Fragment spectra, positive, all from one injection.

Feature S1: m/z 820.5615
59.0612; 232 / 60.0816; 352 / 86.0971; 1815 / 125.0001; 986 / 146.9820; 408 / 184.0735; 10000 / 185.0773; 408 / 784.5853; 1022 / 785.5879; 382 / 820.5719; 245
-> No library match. No confident formula. Precursor loses HCl to 784.5853. By mass alone: 86.0971 C5H12N+. Eluted at 480 s.

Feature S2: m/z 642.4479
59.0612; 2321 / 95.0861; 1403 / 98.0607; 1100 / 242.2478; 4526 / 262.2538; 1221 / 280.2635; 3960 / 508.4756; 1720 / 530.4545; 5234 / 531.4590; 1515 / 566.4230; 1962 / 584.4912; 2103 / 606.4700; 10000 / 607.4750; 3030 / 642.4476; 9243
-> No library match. No confident formula. By mass alone: 98.0607 C5H8NO+, 95.0861 C7H11+, 59.0612 C2H7N2+. Eluted at 487 s.

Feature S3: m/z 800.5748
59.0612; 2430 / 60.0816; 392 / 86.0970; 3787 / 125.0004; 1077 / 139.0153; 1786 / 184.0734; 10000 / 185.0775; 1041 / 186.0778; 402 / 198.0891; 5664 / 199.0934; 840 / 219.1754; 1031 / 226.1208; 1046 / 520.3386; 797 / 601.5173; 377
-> Ion formula probably C44H83NO9P+. A better scan would help confirm this. Estimated probability 0.68. Eluted at 482 s.

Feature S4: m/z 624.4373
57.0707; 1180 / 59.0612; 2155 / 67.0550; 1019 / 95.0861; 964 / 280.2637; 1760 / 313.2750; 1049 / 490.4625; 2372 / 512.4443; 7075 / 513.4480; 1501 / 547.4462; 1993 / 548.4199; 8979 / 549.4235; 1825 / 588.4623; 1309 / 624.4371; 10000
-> Ion formula probably C34H64ClNNaO5+. Estimated probability 0.50. Eluted at 487 s.

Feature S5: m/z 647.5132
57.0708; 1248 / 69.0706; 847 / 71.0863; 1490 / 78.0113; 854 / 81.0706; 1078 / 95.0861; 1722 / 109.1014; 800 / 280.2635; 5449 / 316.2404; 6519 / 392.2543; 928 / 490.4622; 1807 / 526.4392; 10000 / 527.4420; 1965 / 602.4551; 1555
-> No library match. Candidate ion formulas, none certain: C35H72N2O6P+ (93% of fragment height). Precursor loses C2H7N to 602.4551. By mass alone: 95.0861 C7H11+, 81.0706 C6H9+, 71.0863 C5H11+, 69.0706 C5H9+, 57.0708 C4H9+. Eluted at 485 s.

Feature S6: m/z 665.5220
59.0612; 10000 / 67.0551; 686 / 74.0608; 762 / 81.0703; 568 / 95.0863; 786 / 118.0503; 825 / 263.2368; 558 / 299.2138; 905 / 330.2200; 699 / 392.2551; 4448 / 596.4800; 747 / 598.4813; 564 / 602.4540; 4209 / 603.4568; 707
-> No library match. Candidate ion formulas, none certain: C35H74N2O7P+ (96% of fragment height). By mass alone: 118.0503 C4H8NO3+, 95.0863 C7H11+, 74.0608 C3H8NO+, 67.0551 C5H7+, 59.0612 C2H7N2+. Eluted at 489 s.

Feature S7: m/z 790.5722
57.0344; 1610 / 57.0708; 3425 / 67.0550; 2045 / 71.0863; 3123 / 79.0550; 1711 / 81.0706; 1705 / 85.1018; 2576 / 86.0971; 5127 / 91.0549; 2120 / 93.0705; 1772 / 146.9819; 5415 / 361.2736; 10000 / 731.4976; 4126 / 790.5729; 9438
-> A weak lead: PC O-36:4, C44H82NO7P, [M+Na]+. Estimated probability 0.52. Eluted at 486 s.

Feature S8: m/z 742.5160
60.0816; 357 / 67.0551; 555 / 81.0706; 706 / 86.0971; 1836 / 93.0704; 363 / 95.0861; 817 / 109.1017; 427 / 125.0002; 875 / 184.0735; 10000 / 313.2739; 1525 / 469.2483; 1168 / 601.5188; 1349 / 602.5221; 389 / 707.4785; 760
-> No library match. Candidate ion formulas, none certain: C44H73NO6P+ (97% of fragment height). By mass alone: 95.0861 C7H11+, 86.0971 C5H12N+, 81.0706 C6H9+, 67.0551 C5H7+. Eluted at 487 s.

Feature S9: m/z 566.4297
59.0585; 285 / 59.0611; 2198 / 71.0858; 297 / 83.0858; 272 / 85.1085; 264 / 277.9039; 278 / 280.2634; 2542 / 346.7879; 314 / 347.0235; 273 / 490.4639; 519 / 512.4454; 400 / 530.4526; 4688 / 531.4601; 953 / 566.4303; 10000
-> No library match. No confident formula. Precursor loses HCl to 530.4526. By mass alone: 83.0858 C6H11+, 71.0858 C5H11+, 59.0611 C2H7N2+. Eluted at 479 s.

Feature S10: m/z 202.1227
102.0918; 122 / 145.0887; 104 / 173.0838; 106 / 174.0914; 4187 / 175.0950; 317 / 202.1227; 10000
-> Tentatively 6-ethoxy-2,4-dimethylquinoline, CCOc1ccc2nc(C)cc(C)c2c1 (C13H15NO, [M+H]+). Estimated probability 0.66. Eluted at 480 s.
Chance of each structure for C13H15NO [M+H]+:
6-ethoxy-2,4-dimethylquinoline, CCOc1ccc2nc(C)cc(C)c2c1: 66%
other: 34%

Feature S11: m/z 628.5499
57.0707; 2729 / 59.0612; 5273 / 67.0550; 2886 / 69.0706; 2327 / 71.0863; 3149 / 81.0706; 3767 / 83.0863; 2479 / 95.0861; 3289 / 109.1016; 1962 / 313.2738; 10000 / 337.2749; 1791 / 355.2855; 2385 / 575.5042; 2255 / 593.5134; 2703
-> Ion formula probably C37H74NO6+. Eluted at 489 s.

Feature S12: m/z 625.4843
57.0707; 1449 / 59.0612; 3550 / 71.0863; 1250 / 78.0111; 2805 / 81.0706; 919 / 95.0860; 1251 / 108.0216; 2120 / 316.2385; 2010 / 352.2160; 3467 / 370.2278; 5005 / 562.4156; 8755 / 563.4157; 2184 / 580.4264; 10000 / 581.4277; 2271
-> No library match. No confident formula. Precursor loses C2H7N to 580.4264. By mass alone: 95.0860 C7H11+, 81.0706 C6H9+, 71.0863 C5H11+, 59.0612 C2H7N2+, 57.0707 C4H9+. Eluted at 482 s.

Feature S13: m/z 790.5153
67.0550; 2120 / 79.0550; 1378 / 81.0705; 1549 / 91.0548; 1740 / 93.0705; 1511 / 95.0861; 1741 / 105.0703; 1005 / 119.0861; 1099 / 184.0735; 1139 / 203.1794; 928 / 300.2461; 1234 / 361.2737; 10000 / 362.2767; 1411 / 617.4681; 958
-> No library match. No confident formula. By mass alone: 95.0861 C7H11+, 93.0705 C7H9+, 91.0548 C7H7+, 81.0705 C6H9+, 67.0550 C5H7+. Often a marker: 91.0548 (benzyl or tropylium); isomers are possible. Eluted at 482 s.

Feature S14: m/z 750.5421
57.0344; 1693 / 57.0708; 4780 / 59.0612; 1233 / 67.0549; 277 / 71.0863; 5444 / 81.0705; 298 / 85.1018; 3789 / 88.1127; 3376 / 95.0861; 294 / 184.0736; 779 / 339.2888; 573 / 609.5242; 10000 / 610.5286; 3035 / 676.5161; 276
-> The ion is C43H77NO7P+. Likely class: Glycerophospholipids. Estimated probability 0.96. Eluted at 491 s.

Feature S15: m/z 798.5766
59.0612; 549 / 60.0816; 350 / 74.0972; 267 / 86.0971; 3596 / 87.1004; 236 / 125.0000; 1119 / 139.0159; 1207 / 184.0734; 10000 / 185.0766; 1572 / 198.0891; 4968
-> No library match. No confident formula. By mass alone: 86.0971 C5H12N+, 59.0612 C2H7N2+. Eluted at 485 s.

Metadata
Sample origin: Homo sapiens
Sample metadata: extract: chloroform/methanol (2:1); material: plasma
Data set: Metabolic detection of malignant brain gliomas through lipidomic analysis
